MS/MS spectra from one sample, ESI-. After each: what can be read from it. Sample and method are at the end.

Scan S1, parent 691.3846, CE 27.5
78.958 [40]
83.049 [7]
96.969 [4]
152.995 [60] (C3H6O5P-)
163.112 [7] (C11H15O-)
165.128 [4] (C11H17O-)
171.006 [6] (C3H8O6P-)
209.118 [100] (C12H17O3-)
210.122 [5]
227.032 [4]
227.129 [8] (C12H19O4-)
253.218 [20] (C16H29O2-)
254.221 [2]
277.218 [2]
363.122 [8] (C15H24O8P-)
437.158 [5] (C18H30O10P-)
455.170 [83] (C18H32O11P-)
456.173 [8]
691.384 [80] (C34H60O12P- precursor)
Result: Ion formula probably C34H60O12P-.

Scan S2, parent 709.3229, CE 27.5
59.013 [10]
61.987 [9]
71.013 [12]
78.958 [3]
83.049 [2]
85.028 [2]
89.023 [5]
97.029 [4]
101.023 [7]
109.065 [14]
113.024 [3]
163.112 [8] (C11H15O-)
171.103 [2]
181.123 [2]
183.139 [18] (C11H19O2-)
199.097 [2]
207.103 [44] (C12H15O3-)
209.118 [9] (C12H17O3-)
211.134 [100] (C12H19O3-)
212.138 [5]
225.113 [22] (C12H17O4-)
227.129 [4]
235.083 [5] (C9H15O7-)
253.093 [9] (C9H17O8-)
373.241 [2]
383.222 [3]
391.250 [3]
401.232 [6] (C18H38ClO7-)
419.244 [3]
443.192 [2]
447.226 [2]
461.204 [7] (C21H33O11-)
637.323 [8]
638.328 [2]
655.335 [13] (C33H51O13- loss of H3ClO)
656.341 [4]
Result: A weak lead: MGDG 24:4;O4, C33H54O14, [M+Cl]-. (p = 0.51).

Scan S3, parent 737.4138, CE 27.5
59.013 [6]
69.033 [5]
71.013 [6]
71.049 [1]
85.028 [1]
87.008 [1]
89.023 [2]
101.023 [3]
113.023 [1]
123.080 [2]
125.096 [2]
151.112 [3]
153.129 [1]
161.097 [4] (C11H13O-)
169.123 [2]
179.108 [7] (C11H15O2-)
197.118 [38] (C11H17O3-)
198.121 [2]
223.098 [2]
225.114 [1]
235.082 [1]
241.108 [2]
253.094 [3] (C9H17O8-)
277.218 [58] (C18H29O2-)
278.222 [5]
737.413 [100] (C39H61O13- precursor)
Result: Likely formula C39H62O13 ([M-H]-, ion C39H61O13-). (p = 0.77).

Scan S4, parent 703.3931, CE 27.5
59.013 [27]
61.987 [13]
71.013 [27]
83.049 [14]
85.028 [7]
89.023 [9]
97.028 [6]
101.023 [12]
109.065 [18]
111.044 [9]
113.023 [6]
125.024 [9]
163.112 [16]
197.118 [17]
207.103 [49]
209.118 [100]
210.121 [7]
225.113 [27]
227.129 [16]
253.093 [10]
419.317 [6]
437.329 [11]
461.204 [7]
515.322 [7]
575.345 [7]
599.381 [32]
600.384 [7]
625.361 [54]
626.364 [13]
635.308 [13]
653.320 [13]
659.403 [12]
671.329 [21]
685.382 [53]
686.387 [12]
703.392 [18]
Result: Ranked ion formulas (unconfirmed): C36H55N4O10- (score 0.09, explains 77%). Mass differences fit H2O to 685.382, CO2 to 659.403.

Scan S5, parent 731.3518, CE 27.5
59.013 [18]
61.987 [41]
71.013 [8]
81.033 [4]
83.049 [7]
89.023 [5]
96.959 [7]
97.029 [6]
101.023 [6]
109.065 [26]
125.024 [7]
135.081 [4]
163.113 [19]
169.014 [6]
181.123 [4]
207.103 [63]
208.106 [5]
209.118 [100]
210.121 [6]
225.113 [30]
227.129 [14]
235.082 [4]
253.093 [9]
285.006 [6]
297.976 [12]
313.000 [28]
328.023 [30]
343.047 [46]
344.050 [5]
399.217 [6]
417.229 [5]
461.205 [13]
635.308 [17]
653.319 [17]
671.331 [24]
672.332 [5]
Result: Mass differences fit C2H4O2 to 671.331. By mass alone: 125.024 C6H5O3-.

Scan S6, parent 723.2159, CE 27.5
109.029 [3]
117.034 [4]
125.024 [5] (C6H5O3-)
137.024 [3]
149.024 [2]
159.045 [2]
161.024 [6] (C9H5O3-)
177.019 [4] (C9H5O4-)
245.082 [2]
268.038 [8]
269.046 [100] (C15H9O5-)
270.049 [7]
271.062 [5] (C15H11O5-)
289.072 [8] (C15H13O6-)
433.093 [2]
571.125 [3]
723.217 [36] (C33H39O18- precursor)
Result: [M-H]- of C33H40O18; probably Ligustroflavone, CC1OC(OCC2OC(Oc3cc(O)c4c(=O)cc(-c5ccc(O)cc5)oc4c3)C(OC3OC(C)C(O)C(O)C3O)C(O)C2O)C(O)C(O)C1O or a near isomer. Likely class: Flavonoids. (p = 0.89).
Candidates for C33H40O18 [M-H]-, with the chance of each: Ligustroflavone, CC1OC(OCC2OC(Oc3cc(O)c4c(=O)cc(-c5ccc(O)cc5)oc4c3)C(OC3OC(C)C(O)C(O)C3O)C(O)C2O)C(O)C(O)C1O 0.12 | not listed 0.88

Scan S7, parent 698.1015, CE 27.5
107.013 [3]
123.008 [4]
125.024 [12] (C6H5O3-)
147.045 [2]
159.045 [2]
169.014 [9] (C7H5O5-)
173.024 [2]
175.039 [4]
185.024 [3]
201.019 [4]
203.035 [11] (C11H7O4-)
213.020 [3]
219.031 [2]
229.015 [11]
231.030 [8] (C12H7O5-)
245.009 [2]
247.025 [2]
249.041 [16] (C12H9O6-)
257.010 [10]
258.017 [6]
273.005 [2]
274.013 [3]
275.020 [100] (C13H7O7-)
276.024 [6]
301.000 [38]
302.003 [3]
698.101 [17] (C31H24NO18- precursor)
Result: Ion formula probably C31H24NO18-. (p = 0.69).
Candidates for C31H25NO18 [M-H]-, with the chance of each: C=C(C#N)COC1OC2COC(=O)c3cc(O)c(O)c(O)c3-c3c(cc(O)c(O)c3O)C(=O)OC(C2O)C1OC(=O)c1cc(O)c(O)c(O)c1 (in silico) 0.13 | not listed 0.87

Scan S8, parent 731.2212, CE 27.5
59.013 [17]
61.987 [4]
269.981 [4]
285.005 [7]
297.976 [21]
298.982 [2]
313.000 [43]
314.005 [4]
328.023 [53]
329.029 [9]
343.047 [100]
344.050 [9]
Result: Ranked ion formulas (unconfirmed): C37H39N4O8S2- (score 0.11, explains 96%).

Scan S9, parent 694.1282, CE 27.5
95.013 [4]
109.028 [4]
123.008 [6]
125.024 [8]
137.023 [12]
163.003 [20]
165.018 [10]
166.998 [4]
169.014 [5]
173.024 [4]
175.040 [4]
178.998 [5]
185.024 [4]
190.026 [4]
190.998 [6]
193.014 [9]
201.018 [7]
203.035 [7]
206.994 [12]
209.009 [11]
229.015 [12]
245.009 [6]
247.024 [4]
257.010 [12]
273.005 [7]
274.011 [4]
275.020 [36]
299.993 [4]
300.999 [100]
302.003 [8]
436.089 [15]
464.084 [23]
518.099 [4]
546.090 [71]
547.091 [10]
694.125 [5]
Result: Unknown.

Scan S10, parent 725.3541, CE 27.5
59.013 [13]
61.987 [32]
71.013 [5]
78.958 [3]
83.049 [4]
88.987 [4]
89.023 [3]
96.959 [7]
101.024 [4]
113.024 [3]
123.044 [3]
125.024 [14] (C6H5O3-)
137.023 [4]
161.023 [3]
161.045 [4]
163.111 [3]
167.054 [3]
169.014 [5] (C7H5O5-)
209.118 [100] (C12H17O3-)
210.121 [7]
211.134 [99] (C12H19O3-)
212.137 [8]
223.132 [3]
227.129 [23] (C12H19O4-)
253.094 [9] (C9H17O8-)
289.073 [3]
357.265 [10] (C20H37O5-)
445.208 [15] (C21H33O10-)
447.224 [15] (C21H35O10-)
486.014 [3]
546.908 [3]
621.331 [4]
639.344 [12]
657.349 [9] (C33H53O13- loss of CH5ClO)
658.380 [3]
725.352 [70] (C34H58ClO14- precursor)
Result: Ion formula probably C34H58ClO14-. (p = 0.51).

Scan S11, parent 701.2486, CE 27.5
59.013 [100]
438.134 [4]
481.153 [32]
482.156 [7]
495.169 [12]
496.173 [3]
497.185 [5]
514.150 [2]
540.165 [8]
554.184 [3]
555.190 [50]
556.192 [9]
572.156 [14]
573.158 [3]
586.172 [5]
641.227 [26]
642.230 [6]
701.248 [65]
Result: Mass differences fit C2H4O2 to 641.227, C6H10O4 to 555.190.

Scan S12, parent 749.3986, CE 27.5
59.013 [3]
61.987 [9]
71.013 [3]
83.049 [3]
101.024 [2]
183.139 [5] (C11H19O2-)
209.118 [70] (C12H17O3-)
210.121 [4]
211.134 [100] (C12H19O3-)
212.137 [7]
227.129 [11] (C12H19O4-)
235.082 [4]
253.093 [5] (C9H17O8-)
445.209 [2]
447.225 [11] (C21H35O10-)
639.341 [2]
Result: Ion formula probably C36H61O16-. (p = 0.51).

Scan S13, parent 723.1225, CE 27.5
109.029 [3]
123.044 [2]
125.024 [11] (C6H5O3-)
137.024 [3]
145.029 [2]
161.024 [7] (C9H5O3-)
169.014 [3]
177.019 [3]
185.024 [3]
201.020 [2]
229.014 [5]
229.050 [2]
269.046 [2]
271.062 [6] (C15H11O5-)
283.996 [3]
289.073 [11] (C15H13O6-)
299.992 [3]
301.000 [100]
302.003 [7]
451.105 [3]
553.117 [2]
571.124 [3]
Result: Ion formula probably C34H27O18-. (p = 0.51).

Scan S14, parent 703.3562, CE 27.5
59.013 [12]
61.987 [20]
71.013 [8]
80.964 [5]
81.033 [4]
83.049 [6]
88.987 [3]
89.023 [5]
96.959 [8]
97.029 [4] (C5H5O2-)
101.024 [7] (C4H5O3-)
109.065 [21] (C7H9O-)
113.024 [3]
125.024 [9] (C6H5O3-)
135.081 [5] (C9H11O-)
163.112 [15] (C11H15O-)
169.013 [6]
171.102 [3]
181.123 [4] (C11H17O2-)
197.118 [6] (C11H17O3-)
207.103 [52] (C12H15O3-)
208.106 [3]
209.118 [100] (C12H17O3-)
210.123 [7]
225.113 [27] (C12H17O4-)
227.129 [15] (C12H19O4-)
235.082 [4]
253.093 [10] (C9H17O8-)
399.219 [5]
417.230 [4]
461.205 [8] (C21H33O11-)
635.310 [13] (C33H47O12- loss of CH8O3)
653.317 [15] (C33H49O13- loss of CH6O2)
654.319 [3]
671.330 [23] (C33H51O14- loss of CH4O)
672.335 [5]
Result: Ion formula probably C34H55O15-. (p = 0.63).

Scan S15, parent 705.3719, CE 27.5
59.013 [2]
61.987 [9]
71.013 [2]
83.049 [4]
163.112 [4]
165.128 [2]
209.118 [100] (C12H17O3-)
210.122 [6]
227.129 [14] (C12H19O4-)
253.094 [5] (C9H17O8-)
Result: Ion formula probably C34H57O15-. (p = 0.51).

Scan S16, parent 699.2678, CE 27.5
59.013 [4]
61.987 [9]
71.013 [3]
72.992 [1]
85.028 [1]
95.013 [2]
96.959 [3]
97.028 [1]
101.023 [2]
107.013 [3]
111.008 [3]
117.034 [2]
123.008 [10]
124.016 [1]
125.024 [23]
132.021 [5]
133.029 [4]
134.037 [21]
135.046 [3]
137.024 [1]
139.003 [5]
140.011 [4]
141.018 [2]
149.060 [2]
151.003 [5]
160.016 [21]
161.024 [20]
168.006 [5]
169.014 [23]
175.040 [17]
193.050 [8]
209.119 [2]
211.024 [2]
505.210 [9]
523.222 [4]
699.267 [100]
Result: Ranked ion formulas (unconfirmed): C32H42F3N4O8S- (score 0.08, explains 95%).

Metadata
Species named by the depositors: Vernicia fordii
Acquired on: Q Exactive
Project: Reference metabolome of Vernicia fordii, several tissues, redundant spectra removed
